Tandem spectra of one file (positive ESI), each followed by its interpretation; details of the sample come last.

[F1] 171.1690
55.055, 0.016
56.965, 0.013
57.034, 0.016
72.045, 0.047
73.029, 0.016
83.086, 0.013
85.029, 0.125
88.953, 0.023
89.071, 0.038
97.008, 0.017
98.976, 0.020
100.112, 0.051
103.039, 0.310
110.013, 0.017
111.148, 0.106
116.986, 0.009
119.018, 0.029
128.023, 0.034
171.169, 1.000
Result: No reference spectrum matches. Formula: undetermined. Neutral losses: C2H4O2 to 111.148. Observed at 0.3 min.

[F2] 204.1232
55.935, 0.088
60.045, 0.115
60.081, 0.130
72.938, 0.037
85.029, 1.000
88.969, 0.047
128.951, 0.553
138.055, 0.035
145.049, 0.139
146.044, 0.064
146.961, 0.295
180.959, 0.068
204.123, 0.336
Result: The ion is C9H18NO4+. Likely class: Carboxylic acids and derivatives. A better scan would help confirm this. Observed at 0.3 min.
Fragment ions: 60.045 C2H6NO+; 60.081 C3H10N+; 85.029 C4H5O2+; 145.049 C6H9O4+; 146.044 C5H8NO4+; 204.123 C9H18NO4+ (precursor)

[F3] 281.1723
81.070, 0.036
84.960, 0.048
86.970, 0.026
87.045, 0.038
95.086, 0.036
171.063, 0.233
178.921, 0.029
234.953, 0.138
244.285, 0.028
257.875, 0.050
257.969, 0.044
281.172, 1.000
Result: Ion C14H26NaO4+, likely [M+Na]+ of C14H26O4; structure open. Observed at 5.3 min.
Fragment ions: 81.070 C6H9+; 86.970 NaO4+; 87.045 C4H7O2+; 95.086 C7H11+; 171.063 C6H12NaO4+; 281.172 C14H26NaO4+ (precursor)
Possible structures for C14H26O4 [M+Na]+ (probability): Tetradecanedioic acid, O=C(O)CCCCCCCCCCCCC(=O)O, p=47%; other, p=53%

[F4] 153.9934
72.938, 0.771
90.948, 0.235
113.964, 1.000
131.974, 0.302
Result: Likely inorganic or metal-containing ion. Observed at 6.2 min.

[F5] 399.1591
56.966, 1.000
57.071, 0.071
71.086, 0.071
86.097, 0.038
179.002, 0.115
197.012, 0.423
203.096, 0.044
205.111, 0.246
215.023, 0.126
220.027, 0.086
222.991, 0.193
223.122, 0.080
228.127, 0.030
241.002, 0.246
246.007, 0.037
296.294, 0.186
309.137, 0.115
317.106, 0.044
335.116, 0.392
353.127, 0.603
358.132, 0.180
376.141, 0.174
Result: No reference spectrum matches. Formula: undetermined. Fragments with one fitting formula: 71.086 C5H11+, 57.071 C4H9+. Observed at 6.5 min.

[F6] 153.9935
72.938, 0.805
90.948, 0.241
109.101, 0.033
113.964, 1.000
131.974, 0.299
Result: Likely inorganic or metal-containing ion. Observed at 6.7 min.

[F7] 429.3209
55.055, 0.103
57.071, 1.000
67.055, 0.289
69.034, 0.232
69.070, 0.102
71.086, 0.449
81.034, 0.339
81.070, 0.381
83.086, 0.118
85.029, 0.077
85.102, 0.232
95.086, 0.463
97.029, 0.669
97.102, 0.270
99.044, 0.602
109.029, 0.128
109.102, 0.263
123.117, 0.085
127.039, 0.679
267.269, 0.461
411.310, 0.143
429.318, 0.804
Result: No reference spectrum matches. Formula: undetermined. Neutral losses: H2O to 411.310, C6H10O5 to 267.269. Fragments with one fitting formula: 123.117 C9H15+, 109.102 C8H13+, 109.029 C6H5O2+, 99.044 C5H7O2+, 97.102 C7H13+, 97.029 C5H5O2+, 95.086 C7H11+, 85.102 C6H13+, 85.029 C4H5O2+, 83.086 C6H11+, 81.070 C6H9+, 81.034 C5H5O+, 71.086 C5H11+, 69.070 C5H9+, 69.034 C4H5O+, 67.055 C5H7+, 57.071 C4H9+, 55.055 C4H7+. Observed at 8.0 min.

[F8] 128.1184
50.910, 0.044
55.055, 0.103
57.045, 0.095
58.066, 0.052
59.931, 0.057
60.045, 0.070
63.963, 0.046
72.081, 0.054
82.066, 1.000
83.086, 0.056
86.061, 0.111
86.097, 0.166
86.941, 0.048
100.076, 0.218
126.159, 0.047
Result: Ion formula probably C6H14N3+. Another ion of the same compound would help confirm this. Observed at 8.4 min.
Fragment ions: 55.055 C4H7+; 57.045 C2H5N2+; 58.066 C3H8N+; 72.081 C4H10N+; 82.066 C5H8N+; 86.097 C5H12N+

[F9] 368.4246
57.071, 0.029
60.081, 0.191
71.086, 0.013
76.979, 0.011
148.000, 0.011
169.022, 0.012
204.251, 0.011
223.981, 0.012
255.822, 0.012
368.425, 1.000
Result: [M]+ of C25H54N; probably docosyl(trimethyl)azanium, CCCCCCCCCCCCCCCCCCCCCC[N+](C)(C)C or a near isomer. Likely class: Organonitrogen compounds. Observed at 9.0 min.
Fragment ions: 57.071 C4H9+; 60.081 C3H10N+; 71.086 C5H11+; 368.425 C25H54N+ (precursor)
Possible structures for C25H54N [M]+ (probability): docosyl(trimethyl)azanium, CCCCCCCCCCCCCCCCCCCCCC[N+](C)(C)C, p=75%; other, p=25%

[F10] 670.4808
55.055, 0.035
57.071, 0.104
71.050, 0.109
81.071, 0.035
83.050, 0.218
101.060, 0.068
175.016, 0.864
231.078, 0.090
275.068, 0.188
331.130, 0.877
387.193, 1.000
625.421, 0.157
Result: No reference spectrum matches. Ranked ion formulas (unconfirmed): C37H69NO7P+ (score 0.81, explains 92%); C35H70NNaO7P+ (score 0.10, explains 98%). Top candidate: [M+H]+ of C37H68NO7P. Under C37H69NO7P+: assigned ions: 387.193 C19H32O6P+, 331.130 C15H24O6P+, 275.068 C11H16O6P+, 231.078 C10H16O4P+, 175.016 C6H8O4P+, 101.060 C5H9O2+, 83.050 C5H7O+, 71.050 C4H7O+, 57.071 C4H9+. Observed at 9.7 min.

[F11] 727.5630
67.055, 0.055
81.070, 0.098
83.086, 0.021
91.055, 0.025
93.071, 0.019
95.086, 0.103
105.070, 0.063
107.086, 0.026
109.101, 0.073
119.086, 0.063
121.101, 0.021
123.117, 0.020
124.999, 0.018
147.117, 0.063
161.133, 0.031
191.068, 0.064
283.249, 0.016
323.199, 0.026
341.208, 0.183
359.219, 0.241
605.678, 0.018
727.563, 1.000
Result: Tentatively the lipid CE 20:4;O2 (C47H76O4, [M+Na]+). Observed at 9.8 min.
Fragment ions: 67.055 C5H7+; 81.070 C6H9+; 83.086 C6H11+; 91.055 C7H7+; 93.071 C7H9+; 95.086 C7H11+; 105.070 C8H9+; 107.086 C8H11+; 109.101 C8H13+; 119.086 C9H11+; 121.101 C9H13+; 123.117 C9H15+; 147.117 C11H15+; 161.133 C12H17+; 191.068 C9H12NaO3+; 323.199 C20H28NaO2+; 341.208 C20H30NaO3+; 359.219 C20H32NaO4+; 727.563 C47H76NaO4+ (precursor)

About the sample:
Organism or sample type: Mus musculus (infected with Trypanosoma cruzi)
Mass spectrometer: Q Exactive
Material: blood plasma
Method: polar C18, positive mode, Q Exactive
Run type: standard
Extract: methanol (100%)
Title: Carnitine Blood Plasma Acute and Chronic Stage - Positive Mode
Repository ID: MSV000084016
